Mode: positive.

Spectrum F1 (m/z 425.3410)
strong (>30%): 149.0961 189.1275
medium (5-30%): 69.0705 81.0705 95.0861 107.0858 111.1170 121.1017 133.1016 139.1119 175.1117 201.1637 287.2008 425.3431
[M+H]+ of C29H44O2; best candidate, uncertain: alpha-Tocotrienol, CC(C)=CCCC(C)=CCCC(C)=CCCC1(C)CCc2c(C)c(O)c(C)c(C)c2O1. Class: Prenol lipids. tR 5.9 min.
Possible structures for C29H44O2 [M+H]+ (probability): alpha-Tocotrienol, CC(C)=CCCC(C)=CCCC(C)=CCCC1(C)CCc2c(C)c(O)c(C)c(C)c2O1, p=0.62; none of these, p=0.38
Annotated peaks: 425.3431: precursor; 287.2008: C19H27O2+; 201.1637: C15H21+; 189.1275: C13H17O+; 175.1117: C12H15O+; 149.0961: C10H13O+; 139.1119: C9H15O+; 133.1016: C10H13+; 121.1017: C9H13+; 111.1170: C8H15+; 107.0858: C8H11+; 95.0861: C7H11+; 81.0705: C6H9+; 69.0705: C5H9+

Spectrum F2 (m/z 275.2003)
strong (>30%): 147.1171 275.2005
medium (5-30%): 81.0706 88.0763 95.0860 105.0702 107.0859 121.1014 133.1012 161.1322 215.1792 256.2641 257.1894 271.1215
Losses from the precursor: H2O to 257.1894, C2H4O2 to 215.1792. By mass alone: 161.1322 C12H17+, 147.1171 C11H15+, 133.1012 C10H13+, 121.1014 C9H13+, 107.0859 C8H11+, 105.0702 C8H9+, 95.0860 C7H11+, 81.0706 C6H9+. tR 5.4 min.

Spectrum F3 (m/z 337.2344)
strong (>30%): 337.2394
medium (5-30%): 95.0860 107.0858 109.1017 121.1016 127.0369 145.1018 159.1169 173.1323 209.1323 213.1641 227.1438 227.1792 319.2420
Best ion formula, uncertain: C20H33O4+. tR 5.5 min.
Annotated peaks: 337.2394: precursor; 227.1792: C17H23+; 173.1323: C13H17+; 159.1169: C12H15+; 145.1018: C11H13+; 121.1016: C9H13+; 109.1017: C8H13+; 107.0858: C8H11+; 95.0860: C7H11+

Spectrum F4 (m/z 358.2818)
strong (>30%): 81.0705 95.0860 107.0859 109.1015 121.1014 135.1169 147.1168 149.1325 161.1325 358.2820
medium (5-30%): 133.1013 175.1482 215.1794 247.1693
By mass alone: 161.1325 C12H17+, 149.1325 C11H17+, 147.1168 C11H15+, 135.1169 C10H15+, 133.1013 C10H13+, 121.1014 C9H13+, 109.1015 C8H13+, 107.0859 C8H11+, 95.0860 C7H11+, 81.0705 C6H9+. tR 5.8 min.

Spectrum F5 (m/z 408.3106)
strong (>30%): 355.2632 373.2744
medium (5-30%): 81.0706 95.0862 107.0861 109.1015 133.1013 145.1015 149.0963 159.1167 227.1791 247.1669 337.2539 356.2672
Ion C24H42NO4+, likely [M+NH4]+ of C24H38O4; structure open. Class: Steroids and steroid derivatives. tR 5.5 min.
Possible structures for C24H38O4 [M+NH4]+ (probability): Apocholic acid, CC(CCC(=O)O)C1CCC2=C3CCC4CC(O)CCC4(C)C3CC(O)C21C, p=0.30; 7alpha-hydroxy-3-oxo-5beta-cholan-24-oate, CC(CCC(=O)O)C1CCC2C3C(O)CC4CC(=O)CCC4(C)C3CCC12C, p=0.24; CC(CCC(=O)O)C1CCC2C3CC(=O)C4CC(O)CCC4(C)C3CCC12C, p=0.09; 3beta-Hydroxy-11-oxo-5beta-cholan-24-oic Acid, CC(CCC(=O)O)C1CCC2C3CCC4CC(O)CCC4(C)C3C(=O)CC12C, p=0.03; none of these, p=0.34
Annotated peaks: 373.2744: C24H37O3+ loss of H2O + NH3; 355.2632: C24H35O2+ loss of 2 H2O + NH3; 337.2539: C24H33O+ loss of H9NO3; 159.1167: C12H15+; 149.0963: C10H13O+; 145.1015: C11H13+; 133.1013: C10H13+; 109.1015: C8H13+; 107.0861: C8H11+; 95.0862: C7H11+; 81.0706: C6H9+

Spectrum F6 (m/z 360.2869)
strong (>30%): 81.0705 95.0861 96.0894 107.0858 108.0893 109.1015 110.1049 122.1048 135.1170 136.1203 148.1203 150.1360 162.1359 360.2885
By mass alone: 135.1170 C10H15+, 109.1015 C8H13+, 107.0858 C8H11+, 95.0861 C7H11+, 81.0705 C6H9+. tR 5.7 min.

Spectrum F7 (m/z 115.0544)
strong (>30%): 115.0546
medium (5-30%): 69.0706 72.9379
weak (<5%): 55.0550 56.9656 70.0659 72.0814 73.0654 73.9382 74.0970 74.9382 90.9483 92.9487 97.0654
Best ion formula, uncertain: C9H7+. The call may need more than this one scan. tR 5.7 min.

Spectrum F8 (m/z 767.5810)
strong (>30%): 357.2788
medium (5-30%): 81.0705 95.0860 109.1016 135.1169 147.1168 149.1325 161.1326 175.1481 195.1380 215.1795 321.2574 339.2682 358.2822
Tentatively CC(CCC(=O)OC1CCC2(C)C(CCC3C2CC(O)C2(C)C(C(C)CCC(=O)O)CCC32)C1)C1CCC2C3CCC4CC(O)CCC4(C)C3CC(O)C12C or a related isomer (C48H78O7, [M+H]+). Class: Steroids and steroid derivatives. tR 5.7 min.
Annotated peaks: 357.2788: C24H37O2+; 339.2682: C24H35O+; 321.2574: C24H33+; 215.1795: C16H23+; 195.1380: C12H19O2+; 175.1481: C13H19+; 161.1326: C12H17+; 149.1325: C11H17+; 147.1168: C11H15+; 135.1169: C10H15+; 109.1016: C8H13+; 95.0860: C7H11+; 81.0705: C6H9+

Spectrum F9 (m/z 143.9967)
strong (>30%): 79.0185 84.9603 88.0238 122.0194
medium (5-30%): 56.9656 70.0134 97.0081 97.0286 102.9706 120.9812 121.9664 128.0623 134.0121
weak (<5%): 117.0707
By mass alone: 97.0286 C5H5O2+, 79.0185 C5H3O+. tR 5.6 min.

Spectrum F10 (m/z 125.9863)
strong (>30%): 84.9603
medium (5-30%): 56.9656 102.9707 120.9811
Reads as calcium adduct ion (CaC3H4NO2+). tR 5.6 min.

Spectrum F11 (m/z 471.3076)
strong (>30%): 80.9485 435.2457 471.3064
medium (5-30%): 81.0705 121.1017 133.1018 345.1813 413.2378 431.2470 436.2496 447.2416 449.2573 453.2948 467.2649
By mass alone: 133.1018 C10H13+, 121.1017 C9H13+, 81.0705 C6H9+. tR 5.4 min.

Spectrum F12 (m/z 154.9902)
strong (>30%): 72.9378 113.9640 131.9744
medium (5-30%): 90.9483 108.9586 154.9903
Reads as inorganic or metal-containing ion. tR 5.9 min.

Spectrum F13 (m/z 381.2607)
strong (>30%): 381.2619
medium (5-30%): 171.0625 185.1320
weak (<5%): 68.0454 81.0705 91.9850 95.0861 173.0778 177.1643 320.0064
Best ion formula, uncertain: C20H38NaO5+. A better scan would help confirm this. tR 5.6 min.
Annotated peaks: 381.2619: precursor; 185.1320: C14H17+; 177.1643: C13H21+; 171.0625: C6H12NaO4+; 95.0861: C7H11+; 81.0705: C6H9+

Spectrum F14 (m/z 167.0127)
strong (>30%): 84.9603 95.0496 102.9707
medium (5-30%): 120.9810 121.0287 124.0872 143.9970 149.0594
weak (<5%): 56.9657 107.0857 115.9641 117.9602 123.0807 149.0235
Reads as inorganic or metal-containing ion. tR 5.6 min.

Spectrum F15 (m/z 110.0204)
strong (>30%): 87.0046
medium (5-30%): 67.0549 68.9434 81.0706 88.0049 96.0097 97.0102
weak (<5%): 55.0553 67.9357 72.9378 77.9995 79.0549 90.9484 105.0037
Reads as magnesium adduct ion (MgC2H4N3O+). A better scan would help confirm this. tR 5.6 min.

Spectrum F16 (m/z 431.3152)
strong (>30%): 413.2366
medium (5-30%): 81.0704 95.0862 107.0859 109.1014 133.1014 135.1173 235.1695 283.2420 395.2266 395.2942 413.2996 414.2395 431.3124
Ion formula C27H43O4+; adduct and structure open. A better scan would help confirm this. tR 5.7 min.

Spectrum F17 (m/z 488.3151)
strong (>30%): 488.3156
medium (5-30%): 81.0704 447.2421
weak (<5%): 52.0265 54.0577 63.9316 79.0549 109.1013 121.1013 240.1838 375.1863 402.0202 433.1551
Best ion formula, uncertain: C27H47NNaO3S+. This ion alone may not settle the call. tR 5.4 min.

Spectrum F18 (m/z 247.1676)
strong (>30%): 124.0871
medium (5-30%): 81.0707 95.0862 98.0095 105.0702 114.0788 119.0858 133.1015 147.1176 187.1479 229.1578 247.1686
Best ion formula, uncertain: C16H23O2+. tR 5.7 min.

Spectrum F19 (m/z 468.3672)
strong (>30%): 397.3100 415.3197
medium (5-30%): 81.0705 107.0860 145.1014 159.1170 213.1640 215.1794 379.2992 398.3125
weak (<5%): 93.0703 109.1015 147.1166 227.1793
[M+NH4]+ of C27H46O5; probably trihydroxycholestanoic acid, CC(CCCC(C)C1CCC2C3C(O)CC4CC(O)CCC4(C)C3CC(O)C12C)C(=O)O or a near isomer. tR 5.8 min.
Possible structures for C27H46O5 [M+NH4]+ (probability): trihydroxycholestanoic acid, CC(CCCC(C)C1CCC2C3C(O)CC4CC(O)CCC4(C)C3CC(O)C12C)C(=O)O, p=0.43; CCC1C(O)C2C(CC(O)C3(C)C(C(C)CC(C)C(=O)O)CCC23)C2(C)CCC(O)CC12, p=0.09; 3alpha,7alpha,24-trihydroxy-5beta-cholestan-26-oic acid, CC(CCC(O)C(C)C(=O)O)C1CCC2C3C(O)CC4CC(O)CCC4(C)C3CCC12C, p=0.06; 1beta,3alpha,7alpha-trihydroxy-5beta-cholestan-26-oic acid, CC(CCCC(C)C1CCC2C3C(O)CC4CC(O)CC(O)C4(C)C3CCC12C)C(=O)O, p=0.05; CCCC1C(O)C2C(CC(O)C3(C)C(C(C)CCC(=O)O)CCC23)C2(C)CCC(O)CC12, p=0.05; none of these, p=0.32
Annotated peaks: 397.3100: C27H41O2+ loss of H9NO3; 379.2992: C27H39O+ loss of H11NO4; 227.1793: C17H23+; 215.1794: C16H23+; 213.1640: C16H21+; 159.1170: C12H15+; 147.1166: C11H15+; 145.1014: C11H13+; 109.1015: C8H13+; 107.0860: C8H11+; 93.0703: C7H9+; 81.0705: C6H9+

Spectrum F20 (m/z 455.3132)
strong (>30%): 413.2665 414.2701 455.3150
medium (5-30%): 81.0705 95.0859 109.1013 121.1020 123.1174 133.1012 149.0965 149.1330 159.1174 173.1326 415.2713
Best ion formula, uncertain: C27H44NaO4+. A better scan would help confirm this. tR 5.5 min.
Possible structures for C27H44O4 [M+Na]+ (probability): Calcitetrol, C=C1C(=CC=C2CCCC3(C)C2CCC3C(C)CCC(O)C(C)(C)O)CC(O)CC1O, p=0.11; none of these, p=0.89
Annotated peaks: 455.3150: precursor; 413.2665: C24H38NaO4+ loss of C3H6; 173.1326: C13H17+; 159.1174: C12H15+; 149.1330: C11H17+; 149.0965: C10H13O+; 133.1012: C10H13+; 123.1174: C9H15+; 121.1020: C9H13+; 109.1013: C8H13+; 95.0859: C7H11+; 81.0705: C6H9+

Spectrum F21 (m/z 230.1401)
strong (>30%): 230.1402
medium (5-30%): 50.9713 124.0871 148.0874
Best ion formula, uncertain: C12H16N5+. tR 6.1 min.
Annotated peaks: 230.1402: precursor; 148.0874: C8H10N3+ loss of C4H6N2; 124.0871: C6H10N3+

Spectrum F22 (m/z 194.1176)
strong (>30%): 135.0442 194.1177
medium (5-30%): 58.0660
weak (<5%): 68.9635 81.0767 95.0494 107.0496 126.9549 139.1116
[M]+ of C11H16NO2; best candidate, uncertain: (4-carboxyphenyl)methyl-trimethylazanium, C[N+](C)(C)Cc1ccc(C(=O)O)cc1. tR 6.1 min.
Possible structures for C11H16NO2 [M]+ (probability): (4-carboxyphenyl)methyl-trimethylazanium, C[N+](C)(C)Cc1ccc(C(=O)O)cc1, p=0.57; (3-carboxyphenyl)methyl-trimethylazanium, C[N+](C)(C)Cc1cccc(C(=O)O)c1, p=0.06; none of these, p=0.37
Annotated peaks: 194.1177: precursor; 139.1116: C9H15O+ loss of C2HNO; 135.0442: C8H7O2+ loss of C3H9N; 107.0496: C7H7O+ loss of C4H9NO; 58.0660: C3H8N+

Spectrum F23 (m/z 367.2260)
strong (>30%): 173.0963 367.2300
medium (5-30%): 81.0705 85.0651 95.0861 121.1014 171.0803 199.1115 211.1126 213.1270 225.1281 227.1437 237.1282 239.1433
Formula candidates: C24H31O3+ (score 0.85, explains 93%). Assuming C24H31O3+: assigned ions: 239.1433 C17H19O+, 237.1282 C17H17O+, 227.1437 C16H19O+, 225.1281 C16H17O+, 213.1270 C15H17O+, 211.1126 C15H15O+, 199.1115 C14H15O+, 173.0963 C12H13O+, 171.0803 C12H11O+, 121.1014 C9H13+, 95.0861 C7H11+, 85.0651 C5H9O+, 81.0705 C6H9+. tR 5.9 min.

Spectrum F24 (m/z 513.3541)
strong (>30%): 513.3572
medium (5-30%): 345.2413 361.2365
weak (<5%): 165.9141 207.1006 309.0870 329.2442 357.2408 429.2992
Ion C30H50NaO5+, likely [M+Na]+ of C30H50O5; structure open. Class: Prenol lipids. tR 5.4 min.
Possible structures for C30H50O5 [M+Na]+ (probability): CC(C)=CCC(O)C(C)=CC(O)CC(C)=CCCC=C(C)CC(O)C=C(C)C(O)C(O)C=C(C)C (in silico), p=0.07; CC(C)=CCCC1(C)OC1CCC1(C)OC1CCC1OC1(C)CCC1OC1(C)CCC1OC1(C)C, p=0.03; none of these, p=0.90
Annotated peaks: 513.3572: precursor; 361.2365: C20H34NaO4+; 357.2408: C21H34NaO3+; 345.2413: C20H34NaO3+; 207.1006: C10H16NaO3+

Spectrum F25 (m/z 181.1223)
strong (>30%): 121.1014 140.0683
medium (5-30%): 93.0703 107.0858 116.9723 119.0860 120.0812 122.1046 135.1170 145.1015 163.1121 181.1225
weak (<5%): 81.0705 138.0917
Ion C11H17O2+, likely [M+H]+ of C11H16O2; structure open. tR 5.4 min.
Annotated peaks: 181.1225: precursor; 163.1121: C11H15O+ loss of H2O; 145.1015: C11H13+ loss of 2 H2O; 135.1170: C10H15+ loss of CH2O2; 121.1014: C9H13+ loss of C2H4O2; 119.0860: C9H11+ loss of C2H6O2; 107.0858: C8H11+ loss of C3H6O2; 93.0703: C7H9+ loss of C4H8O2; 81.0705: C6H9+

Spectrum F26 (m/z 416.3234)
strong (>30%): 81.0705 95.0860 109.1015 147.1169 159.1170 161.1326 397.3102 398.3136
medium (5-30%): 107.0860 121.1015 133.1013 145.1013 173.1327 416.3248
Ion formula C27H43O3+; adduct and structure open. Class: Steroids and steroid derivatives. The selected precursor is its M+1 isotope peak. tR 5.5 min.

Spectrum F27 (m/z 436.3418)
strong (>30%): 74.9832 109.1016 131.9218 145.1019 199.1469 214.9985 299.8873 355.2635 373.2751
Ion C26H46NO4+, likely [M+NH4]+ of C26H42O4; structure open. tR 5.4 min.
Possible structures for C26H42O4 [M+NH4]+ (probability): Maxacalcitol, C=C1C(=CC=C2CCCC3(C)C2CCC3C(C)OCCC(C)(C)O)CC(O)CC1O, p=0.30; none of these, p=0.70
Annotated peaks: 373.2751: C24H37O3+ loss of C2H9NO; 355.2635: C24H35O2+ loss of C2H11NO2; 145.1019: C11H13+; 109.1016: C8H13+

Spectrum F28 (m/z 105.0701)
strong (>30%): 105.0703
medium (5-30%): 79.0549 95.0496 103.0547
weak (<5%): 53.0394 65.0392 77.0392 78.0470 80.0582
Ion formula C8H9+; adduct and structure open. tR 5.7 min.

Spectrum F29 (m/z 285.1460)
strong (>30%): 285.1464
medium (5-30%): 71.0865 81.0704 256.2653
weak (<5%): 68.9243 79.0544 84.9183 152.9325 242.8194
Best ion formula, uncertain: C16H22NaO3+. A better scan would help confirm this. tR 5.8 min.

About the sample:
Source: Rattus norvegicus
Mass spectrometer: Q Exactive
Study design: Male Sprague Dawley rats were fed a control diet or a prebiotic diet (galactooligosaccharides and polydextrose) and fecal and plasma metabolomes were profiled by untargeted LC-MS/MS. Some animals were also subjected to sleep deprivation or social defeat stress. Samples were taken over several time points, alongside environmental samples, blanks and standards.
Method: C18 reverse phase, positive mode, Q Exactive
Material: feces
Extract: methanol-water methanol-water (1:1)
Time: time point 4
Strain: Sprague Dawley
Sleep: ad libitum
Latitude and longitude as deposited: 42.06 N, 87.67 W
Treatment: prebiotic diet (GOS and polydextrose)
Study: ONR Primary - Stool and Plasma
Keywords: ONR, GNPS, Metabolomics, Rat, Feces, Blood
